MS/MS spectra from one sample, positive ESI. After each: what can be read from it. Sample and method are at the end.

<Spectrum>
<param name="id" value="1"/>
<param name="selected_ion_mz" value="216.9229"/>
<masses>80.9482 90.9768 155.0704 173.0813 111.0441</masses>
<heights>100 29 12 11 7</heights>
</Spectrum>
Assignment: Reads as salt cluster ion (C2H2O4ClNa4+). Retention 37 s.

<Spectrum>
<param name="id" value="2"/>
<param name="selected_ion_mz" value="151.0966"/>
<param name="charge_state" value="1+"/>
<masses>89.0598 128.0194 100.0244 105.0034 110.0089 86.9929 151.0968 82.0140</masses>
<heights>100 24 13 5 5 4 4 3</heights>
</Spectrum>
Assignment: Likely Triethylene glycol, OCCOCCOCCO (C6H14O4, [M+H]+). Retention 65 s.
Ranked candidates for C6H14O4 [M+H]+: Triethylene glycol, OCCOCCOCCO, p=80%; something else, p=20%
Assigned peaks: 151.0968 C6H15O4+ precursor; 89.0598 C4H9O2+ (loss of C2H6O2)

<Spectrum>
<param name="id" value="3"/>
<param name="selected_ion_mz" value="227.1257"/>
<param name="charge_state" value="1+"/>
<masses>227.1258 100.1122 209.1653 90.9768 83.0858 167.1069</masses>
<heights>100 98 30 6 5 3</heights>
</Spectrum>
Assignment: Best ion formula, uncertain: C10H20NaO4+. This spectrum alone may not be enough to confirm it. Retention 80 s.

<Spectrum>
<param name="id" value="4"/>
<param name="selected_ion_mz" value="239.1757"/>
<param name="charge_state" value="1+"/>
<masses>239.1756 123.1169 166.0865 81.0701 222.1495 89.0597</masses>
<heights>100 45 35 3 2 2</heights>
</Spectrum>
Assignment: Best ion formula, uncertain: C13H23N2O2+. Retention 85 s.
Assigned peaks: 239.1756 C13H23N2O2+ precursor; 222.1495 C13H20NO2+ (loss of NH3); 166.0865 C9H12NO2+ (loss of C4H11N); 123.1169 C9H15+; 81.0701 C6H9+

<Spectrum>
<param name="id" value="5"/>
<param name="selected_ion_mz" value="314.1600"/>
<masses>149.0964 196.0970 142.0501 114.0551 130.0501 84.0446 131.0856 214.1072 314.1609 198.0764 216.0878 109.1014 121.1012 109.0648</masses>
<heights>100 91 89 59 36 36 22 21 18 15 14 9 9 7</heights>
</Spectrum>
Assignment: Ion C15H24NO6+, likely [M+H]+ of C15H23NO6; structure open. Retention 111 s.
Assigned peaks: 314.1609 C15H24NO6+ precursor; 216.0878 C9H14NO5+ (loss of C6H10O); 214.1072 C10H16NO4+; 198.0764 C9H12NO4+; 196.0970 C10H14NO3+; 149.0964 C10H13O+; 142.0501 C6H8NO3+; 131.0856 C10H11+; 121.1012 C9H13+; 114.0551 C5H8NO2+; 109.1014 C8H13+; 109.0648 C7H9O+; 84.0446 C4H6NO+

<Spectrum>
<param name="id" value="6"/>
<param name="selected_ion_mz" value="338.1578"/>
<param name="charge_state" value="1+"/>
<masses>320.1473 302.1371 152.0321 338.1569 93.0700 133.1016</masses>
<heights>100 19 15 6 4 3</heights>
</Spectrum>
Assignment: Best ion formula, uncertain: C15H25NNaO6+. Retention 122 s.
Assigned peaks: 338.1569 C15H25NNaO6+ precursor; 320.1473 C15H23NNaO5+ (loss of H2O); 152.0321 C5H7NNaO3+; 93.0700 C7H9+

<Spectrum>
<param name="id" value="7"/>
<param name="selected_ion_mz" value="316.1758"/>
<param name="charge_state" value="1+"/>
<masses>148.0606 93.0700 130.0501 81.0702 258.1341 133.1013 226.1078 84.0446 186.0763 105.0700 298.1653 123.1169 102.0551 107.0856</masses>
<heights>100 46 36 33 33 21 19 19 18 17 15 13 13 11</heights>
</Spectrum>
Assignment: Ion C15H26NO6+, likely [M+H]+ of C15H25NO6; structure open. Retention 130 s.
Assigned peaks: 298.1653 C15H24NO5+ (loss of H2O); 258.1341 C12H20NO5+ (loss of C3H6O); 226.1078 C11H16NO4+ (loss of C4H10O2); 186.0763 C8H12NO4+; 148.0606 C5H10NO4+; 133.1013 C10H13+; 123.1169 C9H15+; 107.0856 C8H11+; 105.0700 C8H9+; 102.0551 C4H8NO2+; 93.0700 C7H9+; 84.0446 C4H6NO+; 81.0702 C6H9+

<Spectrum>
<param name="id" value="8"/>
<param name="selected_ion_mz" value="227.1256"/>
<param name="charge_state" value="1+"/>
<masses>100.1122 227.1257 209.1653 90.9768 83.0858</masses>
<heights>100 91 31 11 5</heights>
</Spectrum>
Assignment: Best ion formula, uncertain: C10H20NaO4+. This spectrum alone may not be enough to confirm it. Some main peaks are unassigned, so the spectrum may be mixed. Retention 143 s.

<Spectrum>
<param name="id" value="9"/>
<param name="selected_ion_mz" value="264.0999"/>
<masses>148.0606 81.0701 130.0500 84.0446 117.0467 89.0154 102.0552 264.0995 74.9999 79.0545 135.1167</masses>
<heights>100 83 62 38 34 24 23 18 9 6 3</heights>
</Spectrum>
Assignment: Small ions: 148.0606 C5H10NO4+, 102.0552 C4H8NO2+, 84.0446 C4H6NO+, 81.0701 C6H9+, 79.0545 C6H7+. Possible markers: 84.0446 (glutamate or glutamine fragment). Retention 155 s.

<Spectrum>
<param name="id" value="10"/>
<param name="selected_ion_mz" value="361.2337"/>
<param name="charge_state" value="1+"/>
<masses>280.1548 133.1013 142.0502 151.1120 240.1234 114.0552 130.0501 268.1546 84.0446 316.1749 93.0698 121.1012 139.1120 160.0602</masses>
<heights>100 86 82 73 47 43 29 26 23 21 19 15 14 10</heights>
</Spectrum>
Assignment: Best ion formula, uncertain: C17H33N2O6+. Retention 173 s.
Assigned peaks: 280.1548 C15H22NO4+ (loss of C2H11NO2); 268.1546 C14H22NO4+ (loss of C3H11NO2); 160.0602 C6H10NO4+; 151.1120 C10H15O+; 142.0502 C6H8NO3+; 139.1120 C9H15O+; 133.1013 C10H13+; 121.1012 C9H13+; 114.0552 C5H8NO2+; 93.0698 C7H9+; 84.0446 C4H6NO+

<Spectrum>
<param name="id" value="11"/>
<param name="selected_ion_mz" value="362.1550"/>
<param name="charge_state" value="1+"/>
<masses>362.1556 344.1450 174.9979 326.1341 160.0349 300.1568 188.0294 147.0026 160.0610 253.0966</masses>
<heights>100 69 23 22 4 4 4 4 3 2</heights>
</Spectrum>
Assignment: Formula candidates: C16H29NO4PS+ 0.22. Precursor loses H2O to 344.1450, 2 H2O to 326.1341. Retention 183 s.

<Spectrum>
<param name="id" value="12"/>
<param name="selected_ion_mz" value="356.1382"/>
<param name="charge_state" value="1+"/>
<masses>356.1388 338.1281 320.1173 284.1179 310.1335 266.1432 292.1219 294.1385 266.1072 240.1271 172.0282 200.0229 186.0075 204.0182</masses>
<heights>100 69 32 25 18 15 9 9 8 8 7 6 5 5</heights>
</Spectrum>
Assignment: Precursor loses H2O to 338.1281, 2 H2O to 320.1173, CH2O2 to 310.1335, CH2O2 + H2O to 292.1219. Retention 184 s.

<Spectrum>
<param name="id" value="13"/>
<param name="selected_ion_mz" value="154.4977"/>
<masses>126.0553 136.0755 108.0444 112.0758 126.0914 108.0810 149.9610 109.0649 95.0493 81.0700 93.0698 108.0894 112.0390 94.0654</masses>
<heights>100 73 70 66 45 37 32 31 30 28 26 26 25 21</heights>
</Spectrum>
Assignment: Not annotated. Retention 184 s.

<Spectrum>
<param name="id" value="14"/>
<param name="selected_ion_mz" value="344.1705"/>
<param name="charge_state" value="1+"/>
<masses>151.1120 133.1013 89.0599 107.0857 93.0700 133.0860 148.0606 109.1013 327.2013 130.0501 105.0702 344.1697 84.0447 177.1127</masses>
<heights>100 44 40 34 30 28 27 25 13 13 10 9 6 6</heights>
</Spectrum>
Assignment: Ion C16H26NO7+, likely [M+H]+ of C16H25NO7; structure open. Retention 185 s.
Assigned peaks: 344.1697 C16H26NO7+ precursor; 177.1127 C8H17O4+; 151.1120 C10H15O+; 148.0606 C5H10NO4+; 133.1013 C10H13+; 133.0860 C6H13O3+; 109.1013 C8H13+; 107.0857 C8H11+; 105.0702 C8H9+; 93.0700 C7H9+; 89.0599 C4H9O2+; 84.0447 C4H6NO+

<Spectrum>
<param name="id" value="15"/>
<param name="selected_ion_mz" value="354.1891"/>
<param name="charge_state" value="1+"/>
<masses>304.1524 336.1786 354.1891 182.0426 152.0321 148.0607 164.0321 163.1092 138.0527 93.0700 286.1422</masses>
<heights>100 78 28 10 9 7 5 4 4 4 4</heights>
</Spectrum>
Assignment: Best ion formula, uncertain: C16H29NNaO6+. Retention 191 s.
Assigned peaks: 354.1891 C16H29NNaO6+ precursor; 336.1786 C16H27NNaO5+ (loss of H2O); 182.0426 C6H9NNaO4+; 164.0321 C6H7NNaO3+; 163.1092 C9H16NaO+; 152.0321 C5H7NNaO3+; 148.0607 C5H10NO4+

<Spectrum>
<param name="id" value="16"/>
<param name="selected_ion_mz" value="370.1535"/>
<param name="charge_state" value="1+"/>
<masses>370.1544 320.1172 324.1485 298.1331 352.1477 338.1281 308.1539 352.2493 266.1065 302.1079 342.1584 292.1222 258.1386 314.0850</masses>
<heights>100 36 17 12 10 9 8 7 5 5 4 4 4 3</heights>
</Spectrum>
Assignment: Formula candidates: C14H28NO8S+ 0.25. Precursor loses CO to 342.1584, CH4O to 338.1281, CH2O2 to 324.1485. Retention 192 s.

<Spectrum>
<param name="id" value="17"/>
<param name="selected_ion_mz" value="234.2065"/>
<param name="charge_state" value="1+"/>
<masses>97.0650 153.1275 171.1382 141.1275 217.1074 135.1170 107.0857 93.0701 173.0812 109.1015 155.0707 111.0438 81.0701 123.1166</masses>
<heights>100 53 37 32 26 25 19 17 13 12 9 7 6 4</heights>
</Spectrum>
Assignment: Best ion formula, uncertain: C12H28NO3+. Retention 194 s.
Ranked candidates for C12H24O3 [M+NH4]+: ethyl 10-hydroxydecanoate, CCOC(=O)CCCCCCCCCO, p=14%; something else, p=86%
Assigned peaks: 171.1382 C10H19O2+ (loss of C2H9NO); 153.1275 C10H17O+ (loss of C2H11NO2); 141.1275 C9H17O+ (loss of C3H11NO2); 135.1170 C10H15+ (loss of C2H13NO3); 109.1015 C8H13+; 107.0857 C8H11+; 97.0650 C6H9O+; 93.0701 C7H9+; 81.0701 C6H9+

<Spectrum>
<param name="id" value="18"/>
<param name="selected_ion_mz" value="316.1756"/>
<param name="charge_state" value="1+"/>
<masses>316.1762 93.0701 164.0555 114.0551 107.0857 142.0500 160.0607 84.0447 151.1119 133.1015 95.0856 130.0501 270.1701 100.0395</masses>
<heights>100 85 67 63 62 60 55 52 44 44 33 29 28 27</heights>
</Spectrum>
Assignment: Ion C15H26NO6+, likely [M+H]+ of C15H25NO6; structure open. Retention 195 s.
Assigned peaks: 316.1762 C15H26NO6+ precursor; 270.1701 C14H24NO4+ (loss of CH2O2); 164.0555 C5H10NO5+; 160.0607 C6H10NO4+; 151.1119 C10H15O+; 142.0500 C6H8NO3+; 133.1015 C10H13+; 114.0551 C5H8NO2+; 107.0857 C8H11+; 100.0395 C4H6NO2+; 95.0856 C7H11+; 93.0701 C7H9+; 84.0447 C4H6NO+

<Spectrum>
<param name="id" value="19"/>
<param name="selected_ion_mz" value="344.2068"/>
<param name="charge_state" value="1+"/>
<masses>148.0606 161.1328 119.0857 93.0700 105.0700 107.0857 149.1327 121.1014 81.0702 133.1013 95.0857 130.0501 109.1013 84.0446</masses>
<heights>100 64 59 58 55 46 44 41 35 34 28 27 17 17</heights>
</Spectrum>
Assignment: Best ion formula, uncertain: C17H30NO6+. Retention 195 s.
Assigned peaks: 161.1328 C12H17+; 149.1327 C11H17+; 133.1013 C10H13+; 121.1014 C9H13+; 119.0857 C9H11+; 109.1013 C8H13+; 107.0857 C8H11+; 105.0700 C8H9+; 95.0857 C7H11+; 93.0700 C7H9+; 81.0702 C6H9+

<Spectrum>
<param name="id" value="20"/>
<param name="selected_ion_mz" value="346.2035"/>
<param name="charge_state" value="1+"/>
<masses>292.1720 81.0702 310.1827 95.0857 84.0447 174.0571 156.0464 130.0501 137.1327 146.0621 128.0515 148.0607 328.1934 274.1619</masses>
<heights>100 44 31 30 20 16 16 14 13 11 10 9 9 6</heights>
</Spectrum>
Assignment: Precursor loses 2 H2O to 310.1827, 3 H2O to 292.1720. Small ions: 148.0607 C5H10NO4+, 137.1327 C10H17+, 95.0857 C7H11+, 84.0447 C4H6NO+, 81.0702 C6H9+. Possible markers: 84.0447 (glutamate or glutamine fragment). Retention 200 s.

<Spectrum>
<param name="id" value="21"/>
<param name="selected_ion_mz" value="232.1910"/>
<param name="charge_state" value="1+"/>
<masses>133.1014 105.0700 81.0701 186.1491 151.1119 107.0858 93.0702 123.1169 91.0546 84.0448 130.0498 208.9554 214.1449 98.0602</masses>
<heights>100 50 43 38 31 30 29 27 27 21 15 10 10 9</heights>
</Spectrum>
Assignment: Best ion formula, uncertain: C12H26NO3+. Retention 203 s.
Assigned peaks: 186.1491 C10H20NO2+ (loss of C2H6O); 151.1119 C10H15O+ (loss of C2H11NO2); 133.1014 C10H13+ (loss of C2H13NO3); 123.1169 C9H15+; 107.0858 C8H11+; 105.0700 C8H9+; 98.0602 C5H8NO+; 93.0702 C7H9+; 91.0546 C7H7+; 84.0448 C4H6NO+; 81.0701 C6H9+

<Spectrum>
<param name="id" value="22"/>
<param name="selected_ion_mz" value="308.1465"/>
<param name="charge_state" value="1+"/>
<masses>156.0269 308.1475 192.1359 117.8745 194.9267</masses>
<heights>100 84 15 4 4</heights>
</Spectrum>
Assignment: Ion C14H23NNaO5+, likely [M+Na]+ of C14H23NO5; structure open. Another ion of the same compound would help confirm this. Retention 206 s.
Assigned peaks: 308.1475 C14H23NNaO5+ precursor; 192.1359 C10H19NNaO+; 156.0269 C4H7NNaO4+

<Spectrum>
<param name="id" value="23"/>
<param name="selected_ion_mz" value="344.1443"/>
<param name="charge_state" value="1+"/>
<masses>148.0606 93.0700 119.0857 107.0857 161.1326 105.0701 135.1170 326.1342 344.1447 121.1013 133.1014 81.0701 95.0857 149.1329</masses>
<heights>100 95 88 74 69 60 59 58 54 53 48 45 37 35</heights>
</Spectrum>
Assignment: Precursor loses H2O to 326.1342. Small ions: 161.1326 C12H17+, 149.1329 C11H17+, 148.0606 C5H10NO4+, 135.1170 C10H15+, 133.1014 C10H13+, 121.1013 C9H13+, 119.0857 C9H11+, 107.0857 C8H11+, 105.0701 C8H9+, 95.0857 C7H11+, 93.0700 C7H9+, 81.0701 C6H9+. Retention 206 s.

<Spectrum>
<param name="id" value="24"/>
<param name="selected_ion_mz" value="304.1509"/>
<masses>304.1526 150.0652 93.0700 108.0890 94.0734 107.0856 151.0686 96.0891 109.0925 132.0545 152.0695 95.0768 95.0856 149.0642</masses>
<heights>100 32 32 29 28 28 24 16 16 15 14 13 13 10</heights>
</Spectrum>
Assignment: Best ion formula, uncertain: C15H23NNaO4+. Another ion of the same compound would help confirm this. Retention 207 s.

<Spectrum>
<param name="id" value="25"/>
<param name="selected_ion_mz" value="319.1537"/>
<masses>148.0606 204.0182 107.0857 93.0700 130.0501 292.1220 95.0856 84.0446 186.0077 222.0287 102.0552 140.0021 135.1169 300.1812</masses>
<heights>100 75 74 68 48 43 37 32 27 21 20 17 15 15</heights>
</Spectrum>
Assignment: Small ions: 135.1169 C10H15+, 107.0857 C8H11+, 102.0552 C4H8NO2+, 95.0856 C7H11+, 93.0700 C7H9+, 84.0446 C4H6NO+. Possible markers: 84.0446 (glutamate or glutamine fragment). Retention 208 s.

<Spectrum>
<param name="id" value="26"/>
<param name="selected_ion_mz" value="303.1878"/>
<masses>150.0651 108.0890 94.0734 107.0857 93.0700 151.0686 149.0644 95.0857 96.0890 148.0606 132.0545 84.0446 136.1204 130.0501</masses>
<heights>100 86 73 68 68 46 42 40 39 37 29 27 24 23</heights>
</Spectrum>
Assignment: Small ions: 107.0857 C8H11+, 95.0857 C7H11+, 93.0700 C7H9+, 84.0446 C4H6NO+. Possible markers: 84.0446 (glutamate or glutamine fragment). Retention 209 s.

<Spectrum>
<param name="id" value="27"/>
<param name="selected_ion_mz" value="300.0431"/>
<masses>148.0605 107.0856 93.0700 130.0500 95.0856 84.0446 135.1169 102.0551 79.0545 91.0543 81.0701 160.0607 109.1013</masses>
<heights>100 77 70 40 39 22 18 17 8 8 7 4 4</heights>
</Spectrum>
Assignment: Small ions: 148.0605 C5H10NO4+, 95.0856 C7H11+, 93.0700 C7H9+, 91.0543 C7H7+, 84.0446 C4H6NO+, 81.0701 C6H9+, 79.0545 C6H7+. Possible markers: 84.0446 (glutamate or glutamine fragment). Retention 210 s.

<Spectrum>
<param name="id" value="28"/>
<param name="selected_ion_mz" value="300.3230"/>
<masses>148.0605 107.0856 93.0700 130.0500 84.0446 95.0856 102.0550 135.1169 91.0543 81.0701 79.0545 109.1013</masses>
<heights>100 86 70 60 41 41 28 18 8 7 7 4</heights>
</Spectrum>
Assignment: Small ions: 95.0856 C7H11+, 93.0700 C7H9+, 91.0543 C7H7+, 84.0446 C4H6NO+, 81.0701 C6H9+, 79.0545 C6H7+. Possible markers: 84.0446 (glutamate or glutamine fragment). Retention 210 s.

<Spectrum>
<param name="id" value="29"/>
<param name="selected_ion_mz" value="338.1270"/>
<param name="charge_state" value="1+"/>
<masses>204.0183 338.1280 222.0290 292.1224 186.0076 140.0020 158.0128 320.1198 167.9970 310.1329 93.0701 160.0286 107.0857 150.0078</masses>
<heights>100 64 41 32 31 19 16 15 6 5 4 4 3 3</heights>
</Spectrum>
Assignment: Reads as metal adduct ion. Retention 212 s.

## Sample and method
Instrument: Q Exactive
Material: 7'-OH-L-NGG
Method: Q Exactive
Run type: standard
Dataset: 220420 CCEP2107JA EnvMetabOrbi
Tags: Ocean
Repository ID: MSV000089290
